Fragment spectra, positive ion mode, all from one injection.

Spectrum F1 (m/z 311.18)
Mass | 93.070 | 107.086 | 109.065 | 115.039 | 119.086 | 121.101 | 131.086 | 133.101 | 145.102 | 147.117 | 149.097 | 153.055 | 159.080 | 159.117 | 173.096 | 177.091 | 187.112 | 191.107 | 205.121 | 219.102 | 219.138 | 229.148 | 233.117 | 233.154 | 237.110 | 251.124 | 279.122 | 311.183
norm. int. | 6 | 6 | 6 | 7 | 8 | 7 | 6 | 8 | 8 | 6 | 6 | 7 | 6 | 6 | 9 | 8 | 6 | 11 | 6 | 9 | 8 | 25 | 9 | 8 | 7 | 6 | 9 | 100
Fragments with one fitting formula: 159.117 C12H15+, 149.097 C10H13O+, 147.117 C11H15+, 145.102 C11H13+, 133.101 C10H13+, 131.086 C10H11+, 121.101 C9H13+, 119.086 C9H11+, 109.065 C7H9O+, 107.086 C8H11+, 93.070 C7H9+. No confident formula. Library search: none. RT = 8.7 min

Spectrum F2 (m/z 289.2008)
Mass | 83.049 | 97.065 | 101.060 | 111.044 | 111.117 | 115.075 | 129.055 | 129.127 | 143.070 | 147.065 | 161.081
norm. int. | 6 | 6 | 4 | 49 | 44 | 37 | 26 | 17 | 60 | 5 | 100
Fragments with one fitting formula: 161.081 C7H13O4+, 143.070 C7H11O3+, 129.127 C8H17O+, 129.055 C6H9O3+, 115.075 C6H11O2+, 111.117 C8H15+, 97.065 C6H9O+, 83.049 C5H7O+. No confident formula. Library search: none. RT = 8.6 min

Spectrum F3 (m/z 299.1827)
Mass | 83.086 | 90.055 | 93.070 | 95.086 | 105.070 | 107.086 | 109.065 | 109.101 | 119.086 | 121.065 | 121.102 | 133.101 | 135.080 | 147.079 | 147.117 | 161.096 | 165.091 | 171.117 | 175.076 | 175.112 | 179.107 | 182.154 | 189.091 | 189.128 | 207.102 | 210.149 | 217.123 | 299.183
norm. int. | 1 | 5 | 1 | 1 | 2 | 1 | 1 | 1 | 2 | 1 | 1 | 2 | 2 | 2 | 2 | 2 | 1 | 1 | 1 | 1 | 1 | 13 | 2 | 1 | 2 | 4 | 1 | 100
Fragments with one fitting formula: 171.117 C13H15+, 147.117 C11H15+, 133.101 C10H13+, 121.102 C9H13+, 119.086 C9H11+, 109.101 C8H13+, 107.086 C8H11+, 105.070 C8H9+, 95.086 C7H11+, 93.070 C7H9+, 90.055 C3H8NO2+, 83.086 C6H11+. No confident formula. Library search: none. RT = 8.7 min

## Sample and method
Source given for the study: environmental samples
MS platform: Q Exactive
Run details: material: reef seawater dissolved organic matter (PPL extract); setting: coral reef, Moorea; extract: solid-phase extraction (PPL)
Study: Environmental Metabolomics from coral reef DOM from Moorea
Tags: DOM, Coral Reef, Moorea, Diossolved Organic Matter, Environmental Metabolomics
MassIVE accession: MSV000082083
